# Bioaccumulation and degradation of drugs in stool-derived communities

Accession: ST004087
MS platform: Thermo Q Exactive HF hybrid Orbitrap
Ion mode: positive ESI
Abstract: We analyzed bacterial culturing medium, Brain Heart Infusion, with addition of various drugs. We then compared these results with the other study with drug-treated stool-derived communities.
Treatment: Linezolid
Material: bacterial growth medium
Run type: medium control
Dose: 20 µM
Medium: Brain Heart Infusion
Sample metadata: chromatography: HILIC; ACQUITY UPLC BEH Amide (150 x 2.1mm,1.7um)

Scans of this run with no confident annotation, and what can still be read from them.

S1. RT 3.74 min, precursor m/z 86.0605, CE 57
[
56.0501/0.070 (C3H6N+)
57.0579/0.188
58.0657/0.063 (C3H8N+)
61.0755/0.024
69.0341/0.249 (C4H5O+)
69.0705/0.446
86.0605/1.000 (C4H8NO+ (precursor))
]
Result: Ion C4H8NO+, likely [M+H]+ of C4H7NO; structure open. Estimated probability 0.95. The spectrum may be mixed.
Possible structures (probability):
2-Pyrrolidinone, OC1=NCCC1 as [M+H]+: 0.12
gamma-Aminobutyric acid, NCCCC(=O)O as [M+H-H2O]+: 0.04
none of these: 0.84

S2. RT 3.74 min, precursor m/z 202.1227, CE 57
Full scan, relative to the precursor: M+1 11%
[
114.9557/0.042
130.0654/0.064 (C9H8N+)
131.0732/0.113 (C9H9N+•)
132.9692/0.063
145.0890/0.079 (C10H11N+•)
146.0965/0.060 (C10H12N+)
159.0680/0.100 (C10H9NO+•)
161.1143/0.040
173.0843/0.079 (C11H11NO+•)
174.0913/0.724 (C11H12NO+)
178.9596/0.037
202.1228/1.000 (C13H16NO+ (precursor))
]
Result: [M+H]+ of C13H15NO; best candidate, uncertain: 6-ethoxy-2,4-dimethylquinoline, CCOc1ccc2nc(C)cc(C)c2c1. Estimated probability 0.66.
Possible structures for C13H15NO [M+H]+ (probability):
6-ethoxy-2,4-dimethylquinoline, CCOc1ccc2nc(C)cc(C)c2c1: 0.66
none of these: 0.34

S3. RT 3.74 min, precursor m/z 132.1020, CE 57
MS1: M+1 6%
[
69.0704/0.075 (C5H9+)
86.0969/1.000 (C5H12N+)
]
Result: Ion C6H14NO2+, likely [M+H]+ of C6H13NO2; structure open. Likely class: Carboxylic acids and derivatives. Estimated probability 0.84.
Possible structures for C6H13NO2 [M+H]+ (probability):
Norleucine, CCCCC(N)C(=O)O: 0.30
Leucine, CC(C)CC(N)C(=O)O: 0.09
none of these: 0.61

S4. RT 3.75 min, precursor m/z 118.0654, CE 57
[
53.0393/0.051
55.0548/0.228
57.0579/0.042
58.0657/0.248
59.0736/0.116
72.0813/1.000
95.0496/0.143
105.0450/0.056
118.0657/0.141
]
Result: Ion formula C8H8N+; adduct and structure open. Much of the strong signal is not assigned to this ion. The spectrum may be mixed.

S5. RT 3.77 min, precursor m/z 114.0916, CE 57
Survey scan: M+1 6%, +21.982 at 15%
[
67.0548/0.028 (C5H7+)
68.0500/0.080 (C4H6N+)
69.0703/0.082 (C5H9+)
72.9378/0.037
79.0547/0.092 (C6H7+)
86.0605/0.038 (C4H8NO+)
90.9481/0.037
96.0813/0.061 (C6H10N+)
97.0653/0.029 (C6H9O+)
114.0917/1.000 (C6H12NO+ (precursor))
]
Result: [M+H]+ of C6H11NO; best candidate, uncertain: Caprolactam, OC1=NCCCCC1. Estimated probability 0.66.
Possible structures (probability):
Caprolactam, OC1=NCCCCC1 as [M+H]+: 0.66
Aminocaproic acid, NCCCCCC(=O)O as [M+H-H2O]+: 0.04
none of these: 0.30

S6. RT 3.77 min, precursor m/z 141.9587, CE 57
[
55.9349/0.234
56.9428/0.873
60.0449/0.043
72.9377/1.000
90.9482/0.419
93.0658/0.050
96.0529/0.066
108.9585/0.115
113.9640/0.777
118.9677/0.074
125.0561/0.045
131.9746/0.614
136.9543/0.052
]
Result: Likely inorganic or metal-containing ion. Estimated probability 0.80.

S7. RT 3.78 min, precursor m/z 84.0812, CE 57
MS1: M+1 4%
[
56.0501/0.337 (C3H6N+)
64.0934/0.034
84.0813/1.000 (C5H10N+ (precursor))
]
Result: Best ion formula, uncertain: C5H10N+. Estimated probability 0.78.
Possible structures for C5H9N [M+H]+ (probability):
Pentanenitrile, CCCCC#N: 0.14
2-Methylbutyronitrile, CCC(C)C#N: 0.04
none of these: 0.82

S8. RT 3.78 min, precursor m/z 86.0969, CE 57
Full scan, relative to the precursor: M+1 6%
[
53.0028/0.019
56.0501/0.047 (C3H6N+)
57.0578/0.122
58.0656/0.049 (C3H8N+)
68.0499/0.018
69.0340/0.165
69.0705/0.258 (C5H9+)
86.0969/1.000 (C5H12N+ (precursor))
]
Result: Ion C5H12N+, likely [M+H]+ of C5H11N; structure open. Estimated probability 0.80.
Possible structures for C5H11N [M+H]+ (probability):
pentan-2-imine, CCCC(C)=N: 0.15
Piperidine, C1CCNCC1: 0.10
none of these: 0.75

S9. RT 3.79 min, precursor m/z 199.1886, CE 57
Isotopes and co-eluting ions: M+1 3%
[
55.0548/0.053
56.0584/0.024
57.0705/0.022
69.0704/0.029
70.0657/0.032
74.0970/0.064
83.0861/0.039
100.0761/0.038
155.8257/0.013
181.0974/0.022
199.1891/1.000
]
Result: [M+H]+ of C12H23NO; best candidate, uncertain: Azacyclotridecan-2-one, O=C1CCCCCCCCCCCN1. The selected precursor is its M+1 isotope peak. Estimated probability 0.69.
